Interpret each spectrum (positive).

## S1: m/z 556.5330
81.073 7%; 83.087 5% C6H11+; 84.084 4%; 95.086 7% C7H11+; 97.103 12%; 109.103 8%; 124.086 5%; 149.135 5%; 163.150 6% C12H19+; 240.270 5% C16H34N+; 252.272 20%; 266.286 6% C18H36N+; 268.270 9%; 270.282 36%; 271.282 7%; 284.299 5%; 288.287 4%; 297.250 4%; 312.289 4%; 375.398 5%; 504.514 5%; 520.514 15% C34H66NO2+ (2 H2O lost); 538.521 100% C34H68NO3+ (H2O lost); 539.523 38%; 540.515 5%; 553.436 4%; 554.566 4%; 556.535 59% precursor
Annotation: Ion C34H70NO4+, likely [M+H]+ of C34H69NO4; structure open. Class: Sphingolipids. A better scan would help confirm this. Estimated probability 0.92. RT 8.4 min.

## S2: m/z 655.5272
81.069 10% C6H9+; 83.086 11% C6H11+; 95.085 8% C7H11+; 97.102 9% C7H13+; 106.052 31% C6H6N2+•; 109.102 8% C8H13+; 116.032 6%; 121.101 6% C9H13+; 123.118 11%; 135.117 10% C10H15+; 145.061 47% C5H9N2O3+; 210.189 6%; 251.238 22% C17H31O+; 280.265 13% C18H34NO+; 281.266 6%; 308.259 100% C19H34NO2+; 309.262 17%; 326.269 25% C19H36NO3+; 327.279 7% C22H35N2+; 330.269 11% C21H34N2O+•; 395.291 33% C22H39N2O4+; 396.299 6%; 413.302 34% C22H41N2O5+; 414.308 6%; 637.521 16% C37H69N2O6+ (H2O lost); 638.529 8%; 652.499 18%; 653.534 7%
Annotation: Ion C37H71N2O7+, likely [M+H]+ of C37H70N2O7; structure open. Class: Carboxylic acids and derivatives. Estimated probability 0.97. RT 8.4 min.
Possible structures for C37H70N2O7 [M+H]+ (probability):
CC(C)CCCCCCCCCCCC(=O)OC(CCCCCCCCCCCC(C)C)CC(=O)NCC(=O)NC(CO)C(=O)O (0.30)
NAGlySer 15:0/17:0, CCCCCCCCCCCCCCC(=O)OC(CCCCCCCC)CCCCCCCC(=O)NCC(=O)NC(CO)C(=O)O (0.13)
other (0.57)

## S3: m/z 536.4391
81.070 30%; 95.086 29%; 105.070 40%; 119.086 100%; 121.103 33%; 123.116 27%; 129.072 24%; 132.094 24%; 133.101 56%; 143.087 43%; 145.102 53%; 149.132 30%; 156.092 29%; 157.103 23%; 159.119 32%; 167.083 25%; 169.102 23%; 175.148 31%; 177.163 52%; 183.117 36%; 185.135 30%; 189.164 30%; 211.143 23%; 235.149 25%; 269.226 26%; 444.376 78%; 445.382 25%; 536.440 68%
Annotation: Fragments with one fitting formula: 169.102 C13H13+, 145.102 C11H13+, 143.087 C11H11+, 133.101 C10H13+, 121.103 C9H13+, 119.086 C9H11+, 105.070 C8H9+, 95.086 C7H11+, 81.070 C6H9+. RT 8.4 min.

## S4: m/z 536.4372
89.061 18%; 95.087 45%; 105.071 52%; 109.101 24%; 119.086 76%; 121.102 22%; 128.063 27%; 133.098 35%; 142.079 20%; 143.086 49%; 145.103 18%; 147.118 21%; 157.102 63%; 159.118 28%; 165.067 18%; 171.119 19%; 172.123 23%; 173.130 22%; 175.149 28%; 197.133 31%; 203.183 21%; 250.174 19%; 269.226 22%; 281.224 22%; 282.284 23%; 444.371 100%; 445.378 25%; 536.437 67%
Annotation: Fragments with one fitting formula: 159.118 C12H15+, 157.102 C12H13+, 147.118 C11H15+, 143.086 C11H11+, 121.102 C9H13+, 119.086 C9H11+, 105.071 C8H9+, 95.087 C7H11+, 89.061 C4H9O2+. Commonly read as 89.061 (polyethylene glycol unit), though other structures fit. RT 8.4 min.

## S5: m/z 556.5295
81.070 15% C6H9+; 83.086 15% C6H11+; 93.072 6%; 95.086 20% C7H11+; 97.101 10% C7H13+; 109.103 8%; 123.120 10%; 124.086 10%; 156.096 6%; 159.117 7% C12H15+; 177.165 6% C13H21+; 240.276 10%; 252.270 43% C17H34N+; 253.267 6%; 266.288 14%; 267.290 7%; 268.264 13% C17H34NO+; 270.280 25% C17H36NO+; 271.285 7%; 284.292 19%; 288.298 7%; 310.281 8%; 520.496 13%; 521.513 10%; 536.443 6%; 538.522 100% C34H68NO3+ (H2O lost); 539.525 31%; 556.528 84% precursor
Annotation: Ion C34H70NO4+, likely [M+H]+ of C34H69NO4; structure open. Class: Sphingolipids. Estimated probability 0.99. RT 8.4 min.

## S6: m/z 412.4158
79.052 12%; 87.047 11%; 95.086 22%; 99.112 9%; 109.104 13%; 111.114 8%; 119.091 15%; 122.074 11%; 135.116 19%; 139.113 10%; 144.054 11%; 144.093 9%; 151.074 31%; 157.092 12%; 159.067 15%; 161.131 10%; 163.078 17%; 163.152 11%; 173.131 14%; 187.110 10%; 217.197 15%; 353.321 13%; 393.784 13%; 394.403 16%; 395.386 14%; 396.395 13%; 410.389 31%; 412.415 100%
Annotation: Best ion formula, uncertain: C26H54NO2+. RT 8.5 min.

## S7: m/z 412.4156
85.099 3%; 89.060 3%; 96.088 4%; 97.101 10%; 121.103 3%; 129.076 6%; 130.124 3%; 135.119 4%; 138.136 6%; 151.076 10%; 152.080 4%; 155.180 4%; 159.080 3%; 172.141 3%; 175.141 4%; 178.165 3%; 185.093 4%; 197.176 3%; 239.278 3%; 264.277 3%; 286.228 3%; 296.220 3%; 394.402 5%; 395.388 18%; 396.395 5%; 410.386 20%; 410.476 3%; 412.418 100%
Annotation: Best ion formula, uncertain: C26H54NO2+. RT 8.5 min.

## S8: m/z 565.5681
81.072 10%; 95.086 5% C7H11+; 107.082 3%; 109.101 6% C8H13+; 119.085 7% C9H11+; 121.103 5%; 127.110 4%; 197.132 4%; 220.131 4%; 264.271 4% C18H34N+; 265.255 5%; 281.295 17% C18H37N2+; 282.280 99% C18H36NO+; 283.281 13%; 284.286 7%; 287.130 4%; 299.307 20% C18H39N2O+; 300.316 9%; 309.326 16% C20H41N2+; 310.268 3%; 310.310 100% C20H40NO+; 311.313 29%; 312.320 3%; 327.335 17% C20H43N2O+; 386.308 4%; 562.362 7%; 563.369 4%; 565.567 71% precursor
Annotation: [M+H]+ of C36H72N2O2; probably N-[2-(hexadecanoylamino)ethyl]octadecanamide, CCCCCCCCCCCCCCCCCC(=O)NCCNC(=O)CCCCCCCCCCCCCCC or a near isomer. Class: Fatty Acyls. Estimated probability 0.76. RT 8.5 min.
Possible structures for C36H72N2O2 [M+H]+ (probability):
N-[2-(hexadecanoylamino)ethyl]octadecanamide, CCCCCCCCCCCCCCCCCC(=O)NCCNC(=O)CCCCCCCCCCCCCCC (0.76)
other (0.24)

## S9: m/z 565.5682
86.061 2%; 95.081 3%; 109.102 9% C8H13+; 128.069 3%; 155.087 3%; 157.100 3%; 168.073 2%; 194.108 2%; 199.128 4%; 248.132 3%; 252.267 3%; 265.274 4%; 281.296 25% C18H37N2+; 282.281 98% C18H36NO+; 283.283 19%; 284.267 4%; 295.207 3%; 299.306 25% C18H39N2O+; 300.305 7%; 309.328 16% C20H41N2+; 310.311 100% C20H40NO+; 311.314 27%; 327.339 22% C20H43N2O+; 328.339 5%; 545.511 3%; 550.516 5%; 563.345 3%; 565.568 54% precursor
Annotation: [M+H]+ of C36H72N2O2; probably N-[2-(hexadecanoylamino)ethyl]octadecanamide, CCCCCCCCCCCCCCCCCC(=O)NCCNC(=O)CCCCCCCCCCCCCCC or a near isomer. Estimated probability 0.72. RT 8.5 min.
Possible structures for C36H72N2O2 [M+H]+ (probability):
N-[2-(hexadecanoylamino)ethyl]octadecanamide, CCCCCCCCCCCCCCCCCC(=O)NCCNC(=O)CCCCCCCCCCCCCCC (0.72)
other (0.28)

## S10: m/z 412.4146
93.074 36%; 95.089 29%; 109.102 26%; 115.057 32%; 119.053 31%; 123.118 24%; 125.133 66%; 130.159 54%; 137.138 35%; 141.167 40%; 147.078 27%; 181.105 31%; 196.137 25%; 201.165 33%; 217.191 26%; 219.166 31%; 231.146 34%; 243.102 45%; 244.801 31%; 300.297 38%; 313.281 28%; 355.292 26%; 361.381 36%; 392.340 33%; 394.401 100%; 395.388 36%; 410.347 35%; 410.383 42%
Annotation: Losses from the precursor: NH3 to 395.388. Fragments with one fitting formula: 130.159 C8H20N+, 125.133 C9H17+, 123.118 C9H15+, 109.102 C8H13+. RT 8.5 min.

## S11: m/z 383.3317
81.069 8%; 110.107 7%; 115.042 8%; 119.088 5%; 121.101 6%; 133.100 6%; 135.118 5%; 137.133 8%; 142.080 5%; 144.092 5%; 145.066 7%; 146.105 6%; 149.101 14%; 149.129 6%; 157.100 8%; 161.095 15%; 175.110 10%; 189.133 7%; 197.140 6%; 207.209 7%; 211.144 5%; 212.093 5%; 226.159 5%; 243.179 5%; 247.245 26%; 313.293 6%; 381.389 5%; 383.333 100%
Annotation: Composition C27H43O+; not identified further. RT 8.6 min.

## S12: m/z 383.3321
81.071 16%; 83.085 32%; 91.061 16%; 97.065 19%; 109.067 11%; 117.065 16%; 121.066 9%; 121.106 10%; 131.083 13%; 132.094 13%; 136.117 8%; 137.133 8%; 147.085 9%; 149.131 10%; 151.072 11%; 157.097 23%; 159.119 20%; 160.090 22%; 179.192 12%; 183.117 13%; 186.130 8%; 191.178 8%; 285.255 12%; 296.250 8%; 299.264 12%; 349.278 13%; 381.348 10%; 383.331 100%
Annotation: Best ion formula, uncertain: C27H43O+. RT 8.6 min.

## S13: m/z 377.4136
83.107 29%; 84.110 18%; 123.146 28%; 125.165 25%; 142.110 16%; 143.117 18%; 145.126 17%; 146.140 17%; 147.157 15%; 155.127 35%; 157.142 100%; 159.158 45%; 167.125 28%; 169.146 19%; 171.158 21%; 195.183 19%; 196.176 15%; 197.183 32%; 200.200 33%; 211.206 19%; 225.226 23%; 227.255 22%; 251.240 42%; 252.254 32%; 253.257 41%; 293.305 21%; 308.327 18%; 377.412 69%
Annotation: Fragments with one fitting formula: 146.140 C5H16N5+. RT 8.7 min.

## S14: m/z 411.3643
81.070 4% C6H9+; 83.054 3%; 83.085 2% C6H11+; 95.052 4%; 97.066 18% C6H9O+; 97.103 4% C7H13+; 109.065 15% C7H9O+; 111.119 4%; 123.082 4%; 123.117 5% C9H15+; 125.136 2%; 137.133 3% C10H17+; 139.152 3%; 161.132 3% C12H17+; 164.156 2%; 165.169 3%; 173.131 3%; 187.148 3% C14H19+; 191.110 2%; 231.219 4%; 255.210 2% C19H27+; 273.225 5%; 295.249 2%; 299.238 4% C21H31O+; 313.251 6%; 313.292 2% C23H37+ (C6H10O lost); 367.352 2%; 411.363 100% precursor
Annotation: Best ion formula, uncertain: C29H47O+. Class: Steroids and steroid derivatives. A better scan would help confirm this. Estimated probability 0.83. RT 8.8 min.
Possible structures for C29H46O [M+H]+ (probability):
Stigmasta-4,22-dien-3-one, CCC(C=CC(C)C1CCC2C3CCC4=CC(=O)CCC4(C)C3CCC12C)C(C)C (0.05)
C=C(CCC(C)C1CCC2C3CCC4=CC(=O)CCC4(C)C3CCC12C)C(C)(C)C (0.05)
CC(C)=C(C)CCC(C)C1CCC2C3C(C)CC4=CC(=O)CCC4(C)C3CCC12C (0.05)
CCC(=CCC(C)C)C(C)C1CCC2C3CCC4=CC(=O)CCC4(C)C3CCC12C (0.04)
C=C(C)C(C)(C)CCC(C)C1CCC2C3CCC4=CC(=O)CCC4(C)C3CCC12C (0.04)
other (0.77)

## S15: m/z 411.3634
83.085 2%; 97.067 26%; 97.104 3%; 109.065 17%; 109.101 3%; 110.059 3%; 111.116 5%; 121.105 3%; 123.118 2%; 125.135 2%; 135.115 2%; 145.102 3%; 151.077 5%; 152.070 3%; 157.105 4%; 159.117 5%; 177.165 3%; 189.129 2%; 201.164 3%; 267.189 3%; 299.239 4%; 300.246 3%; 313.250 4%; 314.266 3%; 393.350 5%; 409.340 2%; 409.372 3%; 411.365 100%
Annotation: Best ion formula, uncertain: C29H47O+. RT 8.8 min.

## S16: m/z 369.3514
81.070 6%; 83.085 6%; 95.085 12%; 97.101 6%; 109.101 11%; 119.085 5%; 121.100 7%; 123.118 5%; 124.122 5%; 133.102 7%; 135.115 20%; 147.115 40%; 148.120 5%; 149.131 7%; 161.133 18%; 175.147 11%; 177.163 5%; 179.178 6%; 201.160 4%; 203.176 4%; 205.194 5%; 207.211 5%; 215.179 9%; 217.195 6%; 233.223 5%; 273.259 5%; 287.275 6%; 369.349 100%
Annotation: Fragments with one fitting formula: 161.133 C12H17+, 133.102 C10H13+, 123.118 C9H15+, 119.085 C9H11+, 109.101 C8H13+, 97.101 C7H13+, 95.085 C7H11+, 83.085 C6H11+, 81.070 C6H9+. RT 9.2 min.

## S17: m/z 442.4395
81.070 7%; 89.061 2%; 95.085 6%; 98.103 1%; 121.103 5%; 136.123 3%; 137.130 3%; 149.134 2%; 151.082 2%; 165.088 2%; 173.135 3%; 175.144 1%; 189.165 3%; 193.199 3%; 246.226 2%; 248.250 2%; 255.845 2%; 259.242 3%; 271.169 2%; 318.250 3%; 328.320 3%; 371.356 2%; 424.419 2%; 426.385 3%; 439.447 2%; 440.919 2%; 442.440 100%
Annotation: Fragments with one fitting formula: 149.134 C11H17+, 89.061 C4H9O2+, 81.070 C6H9+. Commonly read as 89.061 (polyethylene glycol unit), though other structures fit. RT 9.2 min.

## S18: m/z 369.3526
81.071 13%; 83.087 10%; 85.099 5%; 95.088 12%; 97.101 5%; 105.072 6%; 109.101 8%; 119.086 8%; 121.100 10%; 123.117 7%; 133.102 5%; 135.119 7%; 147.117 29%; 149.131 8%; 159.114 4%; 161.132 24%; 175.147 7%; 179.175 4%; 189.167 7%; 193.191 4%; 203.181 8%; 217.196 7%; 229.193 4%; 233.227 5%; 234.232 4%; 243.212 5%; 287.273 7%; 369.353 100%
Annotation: Tentatively 5-beta-cholestan-3-beta,6-beta-diol, CC(C)CCCC(C)C1CCC2C3CC(O)C4CC(O)CCC4(C)C3CCC12C or a related isomer (C27H48O2, [M+H-2H2O]+). RT 9.2 min.

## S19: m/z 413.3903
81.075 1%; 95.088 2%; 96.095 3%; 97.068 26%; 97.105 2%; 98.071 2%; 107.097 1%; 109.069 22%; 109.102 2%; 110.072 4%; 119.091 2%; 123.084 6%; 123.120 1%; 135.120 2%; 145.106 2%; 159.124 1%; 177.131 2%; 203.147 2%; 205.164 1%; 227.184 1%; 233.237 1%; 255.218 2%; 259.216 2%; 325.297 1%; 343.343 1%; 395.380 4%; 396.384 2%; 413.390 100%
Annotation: Losses from the precursor: H2O to 395.380. Fragments with one fitting formula: 109.102 C8H13+. RT 9.3 min.

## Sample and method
Species: Homo sapiens
MS platform: maXis
Preparation in this study: Fecal extracts analysed by untargeted LC-MS/MS on a Bruker maXis qTOF mass spectrometer.
Method: maXis qTOF LC-MS/MS
Material: feces
Plant types per week: fewer than 5
Data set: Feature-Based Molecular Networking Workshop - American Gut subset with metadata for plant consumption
